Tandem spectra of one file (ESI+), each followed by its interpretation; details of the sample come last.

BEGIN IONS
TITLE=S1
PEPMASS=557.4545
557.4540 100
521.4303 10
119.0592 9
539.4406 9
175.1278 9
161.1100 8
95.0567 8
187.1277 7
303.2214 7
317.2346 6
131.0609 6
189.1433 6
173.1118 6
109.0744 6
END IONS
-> Mass differences fit H2O to 539.4406, 2 H2O to 521.4303. RT 6.9 min.

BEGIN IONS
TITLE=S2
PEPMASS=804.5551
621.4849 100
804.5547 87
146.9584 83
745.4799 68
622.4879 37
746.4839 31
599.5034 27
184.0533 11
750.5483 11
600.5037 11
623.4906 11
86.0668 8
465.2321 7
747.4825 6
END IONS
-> A weak lead: PC 36:4, C44H80NO8P, [M+Na]+. This scan alone may not settle the call. Confidence 0.58. RT 7.1 min.
Annotated peaks: m/z 745.4799 C41H71NaO8P+ | m/z 804.5547 C44H80NNaO8P+ precursor

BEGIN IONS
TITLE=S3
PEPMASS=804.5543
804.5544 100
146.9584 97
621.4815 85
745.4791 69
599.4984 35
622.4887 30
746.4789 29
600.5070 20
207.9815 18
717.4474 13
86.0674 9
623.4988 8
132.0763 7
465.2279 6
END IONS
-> Best ion formula, uncertain: C44H80NNaO8P+. This scan alone may not settle the call. Confidence 0.76. RT 9.1 min.
Annotated peaks: m/z 600.5070 C33H72NNaO4P+ | m/z 717.4474 C39H67NaO8P+ | m/z 745.4791 C41H71NaO8P+ | m/z 804.5544 C44H80NNaO8P+ precursor

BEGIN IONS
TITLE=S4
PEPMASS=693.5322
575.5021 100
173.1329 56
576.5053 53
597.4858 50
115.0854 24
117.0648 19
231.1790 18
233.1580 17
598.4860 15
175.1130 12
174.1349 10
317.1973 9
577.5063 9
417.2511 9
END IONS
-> By mass alone: 173.1329 C13H17+. RT 7.6 min.

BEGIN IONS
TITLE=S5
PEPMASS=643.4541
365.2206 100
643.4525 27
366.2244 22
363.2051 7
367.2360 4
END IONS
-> Best ion formula, uncertain: C37H64NaO7+. This scan alone may not settle the call. Some main peaks are unassigned, so the spectrum may be mixed. RT 6.7 min.

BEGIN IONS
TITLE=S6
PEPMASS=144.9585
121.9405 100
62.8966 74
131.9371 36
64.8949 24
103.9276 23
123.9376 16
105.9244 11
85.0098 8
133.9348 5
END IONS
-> Likely inorganic or metal-containing ion. Confidence 0.80. RT 9.2 min.

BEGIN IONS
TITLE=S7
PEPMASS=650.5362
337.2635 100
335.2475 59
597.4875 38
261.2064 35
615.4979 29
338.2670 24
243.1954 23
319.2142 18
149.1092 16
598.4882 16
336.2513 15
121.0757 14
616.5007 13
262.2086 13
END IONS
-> Mass differences fit H2O + NH3 to 615.4979. By mass alone: 121.0757 C7H9N2+. RT 7.2 min.

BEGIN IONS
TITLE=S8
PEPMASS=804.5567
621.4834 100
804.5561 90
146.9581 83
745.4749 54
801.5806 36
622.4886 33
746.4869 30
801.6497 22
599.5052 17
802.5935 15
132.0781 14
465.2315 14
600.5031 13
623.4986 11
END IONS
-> A weak lead: PC 36:4, C44H80NO8P, [M+Na]+. This scan alone may not settle the call. Confidence 0.59. RT 8.4 min.
Annotated peaks: m/z 132.0781 C7H11NNa+ | m/z 599.5052 C39H67O4+ | m/z 745.4749 C41H71NaO8P+ | m/z 746.4869 C41H72NaO8P+• | m/z 804.5561 C44H80NNaO8P+ precursor

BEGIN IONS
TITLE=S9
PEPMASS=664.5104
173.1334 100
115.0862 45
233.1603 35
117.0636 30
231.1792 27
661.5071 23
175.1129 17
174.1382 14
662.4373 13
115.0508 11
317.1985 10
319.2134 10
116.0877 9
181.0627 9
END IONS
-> By mass alone: 173.1334 C13H17+, 115.0862 C5H11N2O+. RT 7.4 min.

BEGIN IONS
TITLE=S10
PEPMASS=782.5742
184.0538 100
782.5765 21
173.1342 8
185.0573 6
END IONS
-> Best ion formula, uncertain: C44H81NO8P+. Another ion of the same compound would help confirm this. RT 8.2 min.

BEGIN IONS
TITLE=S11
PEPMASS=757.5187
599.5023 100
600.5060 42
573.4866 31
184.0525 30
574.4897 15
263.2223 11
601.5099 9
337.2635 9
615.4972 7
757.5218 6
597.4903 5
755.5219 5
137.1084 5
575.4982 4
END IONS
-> Best ion formula, uncertain: C41H75NO9P+. The selected precursor is its M+1 isotope peak. Confidence 0.51. RT 6.8 min.

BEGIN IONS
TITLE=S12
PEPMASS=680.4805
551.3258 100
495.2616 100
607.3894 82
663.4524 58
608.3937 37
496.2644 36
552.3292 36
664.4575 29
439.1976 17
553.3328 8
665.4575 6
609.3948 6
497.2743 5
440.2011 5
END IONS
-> Best ion formula, uncertain: C42H67NO4P+. This scan alone may not settle the call. RT 8.5 min.

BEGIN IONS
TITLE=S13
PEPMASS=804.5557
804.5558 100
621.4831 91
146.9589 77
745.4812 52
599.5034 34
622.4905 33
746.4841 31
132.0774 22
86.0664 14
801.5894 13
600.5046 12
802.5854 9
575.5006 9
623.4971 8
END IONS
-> A weak lead: PC 36:4, C44H80NO8P, [M+Na]+. This scan alone may not settle the call. Confidence 0.60. RT 7.6 min.
Annotated peaks: m/z 132.0774 C7H11NNa+ | m/z 622.4905 C35H70NNaO4P+ | m/z 745.4812 C41H71NaO8P+ | m/z 746.4841 C41H72NaO8P+• | m/z 804.5558 C44H80NNaO8P+ precursor

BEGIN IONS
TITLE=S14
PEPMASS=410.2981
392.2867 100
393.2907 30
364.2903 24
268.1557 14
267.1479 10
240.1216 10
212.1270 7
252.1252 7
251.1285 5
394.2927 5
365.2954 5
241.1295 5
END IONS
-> Mass differences fit H2O to 392.2867, CH2O2 to 364.2903. RT 6.6 min.

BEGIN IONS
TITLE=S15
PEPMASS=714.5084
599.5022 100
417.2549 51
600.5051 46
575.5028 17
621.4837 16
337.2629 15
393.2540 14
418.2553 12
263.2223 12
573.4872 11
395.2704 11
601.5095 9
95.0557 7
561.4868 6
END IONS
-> Likely formula C39H72NO8P ([M+H]+, ion C39H73NO8P+). Confidence 0.74. RT 6.7 min.
Annotated peaks: m/z 263.2223 C14H31O4+ | m/z 337.2629 C20H35NO3+• | m/z 393.2540 C23H38O3P+ | m/z 395.2704 C23H40O3P+ | m/z 561.4868 C36H65O4+ | m/z 573.4872 C37H65O4+ | m/z 575.5028 C37H67O4+ | m/z 621.4837 C34H70O7P+

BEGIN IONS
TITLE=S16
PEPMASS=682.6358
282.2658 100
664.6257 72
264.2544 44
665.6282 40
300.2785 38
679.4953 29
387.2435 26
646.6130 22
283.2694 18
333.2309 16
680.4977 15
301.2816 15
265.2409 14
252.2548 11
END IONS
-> Best ion formula, uncertain: C42H84NO5+. Some main peaks are unassigned, so the spectrum may be mixed. RT 7.2 min.

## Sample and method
Study organism: Several mushrooms species
Mass spectrometer: impact HD
Study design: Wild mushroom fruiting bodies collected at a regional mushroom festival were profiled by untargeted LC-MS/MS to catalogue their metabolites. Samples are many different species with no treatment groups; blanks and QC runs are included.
Sample: extract: methanol; material: mushroom fruiting body tissue; setting: wild collected, mushroom festival, rural
Dataset: Mount Pisgah Mushrooms 2019 Samples
